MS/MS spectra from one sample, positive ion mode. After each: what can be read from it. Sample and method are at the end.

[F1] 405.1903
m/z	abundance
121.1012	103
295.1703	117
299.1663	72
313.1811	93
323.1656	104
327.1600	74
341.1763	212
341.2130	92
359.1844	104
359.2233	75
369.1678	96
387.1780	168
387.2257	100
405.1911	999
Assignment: C22H29O7+; most likely C22H28O7 as [M+H]+. No structure assigned. (p = 0.87). Retention 7.8 min.
Peak formulas, by exact mass: 121.1012 = C9H13+; 295.1703 = C20H23O2+; 313.1811 = C20H25O3+; 327.1600 = C20H23O4+; 359.1844 = C21H27O5+; 405.1911 = C22H29O7+ precursor

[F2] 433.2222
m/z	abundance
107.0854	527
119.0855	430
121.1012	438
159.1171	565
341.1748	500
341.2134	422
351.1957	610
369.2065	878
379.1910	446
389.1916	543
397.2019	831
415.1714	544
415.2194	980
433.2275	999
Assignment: C24H33O7+; most likely C24H32O7 as [M+H]+. No structure assigned. This scan alone may not settle the call. (p = 0.80). Retention 7.9 min.
Peak formulas, by exact mass: 107.0854 = C8H11+; 119.0855 = C9H11+; 121.1012 = C9H13+; 159.1171 = C12H15+; 341.1748 = C21H25O4+; 351.1957 = C23H27O3+; 369.2065 = C23H29O4+; 379.1910 = C24H27O4+; 397.2019 = C24H29O5+; 433.2275 = C24H33O7+ precursor

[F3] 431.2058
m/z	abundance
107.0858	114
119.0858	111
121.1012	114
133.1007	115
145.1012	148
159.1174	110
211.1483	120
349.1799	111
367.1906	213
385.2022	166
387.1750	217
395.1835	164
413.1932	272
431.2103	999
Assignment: Best ion formula, uncertain: C24H31O7+. (p = 0.77). Retention 7.9 min.
Peak formulas, by exact mass: 107.0858 = C8H11+; 119.0858 = C9H11+; 121.1012 = C9H13+; 133.1007 = C10H13+; 145.1012 = C11H13+; 159.1174 = C12H15+; 211.1483 = C16H19+; 349.1799 = C23H25O3+; 367.1906 = C23H27O4+; 385.2022 = C23H29O5+; 431.2103 = C24H31O7+ precursor

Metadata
Source given for the study: environmental samples
MS platform: Q Exactive
Preparation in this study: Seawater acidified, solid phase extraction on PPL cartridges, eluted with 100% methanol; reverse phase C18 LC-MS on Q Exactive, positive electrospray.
Extract: solid phase extraction (PPL), methanol
Material: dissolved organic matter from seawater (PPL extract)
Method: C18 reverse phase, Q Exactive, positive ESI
Project: Lab ETNP 2017 and 2018
